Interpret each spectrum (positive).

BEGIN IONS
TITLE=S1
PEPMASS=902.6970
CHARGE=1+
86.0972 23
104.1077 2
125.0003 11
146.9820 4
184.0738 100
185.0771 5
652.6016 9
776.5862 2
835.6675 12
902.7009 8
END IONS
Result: C54H97NO7P+; most likely C54H96NO7P as [M+H]+. No structure assigned. Confidence 0.86. Retention 14.1 min.

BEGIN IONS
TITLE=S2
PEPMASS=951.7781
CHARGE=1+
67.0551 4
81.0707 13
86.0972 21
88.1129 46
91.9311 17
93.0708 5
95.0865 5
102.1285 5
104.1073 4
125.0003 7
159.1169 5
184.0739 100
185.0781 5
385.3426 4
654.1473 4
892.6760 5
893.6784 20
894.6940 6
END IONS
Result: Low-mass fragments fit 95.0865 C7H11+, 88.1129 C5H14N+, 86.0972 C5H12N+, 81.0707 C6H9+. Retention 14.1 min.

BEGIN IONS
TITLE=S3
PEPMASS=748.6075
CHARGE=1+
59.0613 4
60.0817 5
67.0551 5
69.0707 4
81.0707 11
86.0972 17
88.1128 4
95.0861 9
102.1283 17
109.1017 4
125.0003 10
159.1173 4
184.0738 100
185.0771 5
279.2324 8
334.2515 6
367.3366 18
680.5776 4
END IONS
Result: Low-mass fragments fit 102.1283 C6H16N+, 95.0861 C7H11+, 86.0972 C5H12N+, 81.0707 C6H9+, 60.0817 C3H10N+. Retention 14.2 min.

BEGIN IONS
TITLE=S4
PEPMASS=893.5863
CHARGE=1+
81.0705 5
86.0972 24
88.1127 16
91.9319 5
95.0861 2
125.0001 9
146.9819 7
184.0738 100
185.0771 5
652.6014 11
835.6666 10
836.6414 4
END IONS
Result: Low-mass fragments fit 88.1127 C5H14N+, 86.0972 C5H12N+, 81.0705 C6H9+. Retention 14.2 min.

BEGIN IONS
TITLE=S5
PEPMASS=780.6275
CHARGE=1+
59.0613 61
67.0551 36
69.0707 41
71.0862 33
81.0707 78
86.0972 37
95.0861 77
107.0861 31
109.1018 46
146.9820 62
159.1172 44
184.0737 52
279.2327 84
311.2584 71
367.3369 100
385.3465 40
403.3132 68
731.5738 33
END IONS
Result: Low-mass fragments fit 109.1018 C8H13+, 95.0861 C7H11+, 81.0707 C6H9+, 69.0707 C5H9+, 59.0613 C2H7N2+. Retention 14.2 min.

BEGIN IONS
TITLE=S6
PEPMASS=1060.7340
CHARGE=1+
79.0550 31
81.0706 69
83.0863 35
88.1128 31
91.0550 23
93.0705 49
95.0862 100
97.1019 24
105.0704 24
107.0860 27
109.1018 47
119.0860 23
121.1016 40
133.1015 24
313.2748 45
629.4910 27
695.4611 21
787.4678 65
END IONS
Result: Low-mass fragments fit 121.1016 C9H13+, 109.1018 C8H13+, 95.0862 C7H11+, 93.0705 C7H9+, 81.0706 C6H9+. Retention 14.2 min.

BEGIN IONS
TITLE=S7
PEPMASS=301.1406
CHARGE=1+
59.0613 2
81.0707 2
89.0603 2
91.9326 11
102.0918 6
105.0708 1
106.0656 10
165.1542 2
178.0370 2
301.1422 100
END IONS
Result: Tentative composition C16H22NaO4+. May be an in-source fragment. Retention 14.2 min.

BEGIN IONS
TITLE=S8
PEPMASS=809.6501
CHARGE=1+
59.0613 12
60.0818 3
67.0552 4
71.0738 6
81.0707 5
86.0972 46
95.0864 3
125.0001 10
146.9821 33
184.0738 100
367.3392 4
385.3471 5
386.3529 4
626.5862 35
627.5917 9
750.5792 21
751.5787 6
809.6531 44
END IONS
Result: Precursor loses C3H9N to 750.5792. Tentative composition C45H91N2NaO6P+. Confidence 0.58. Retention 14.3 min.

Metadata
Source: Homo sapiens
Acquired on: Q-Exactive
Preparation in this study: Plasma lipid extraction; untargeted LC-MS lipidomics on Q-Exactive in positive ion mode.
Method: positive mode LC-MS, Q-Exactive
Clinical group: normal control
Material: plasma
Project: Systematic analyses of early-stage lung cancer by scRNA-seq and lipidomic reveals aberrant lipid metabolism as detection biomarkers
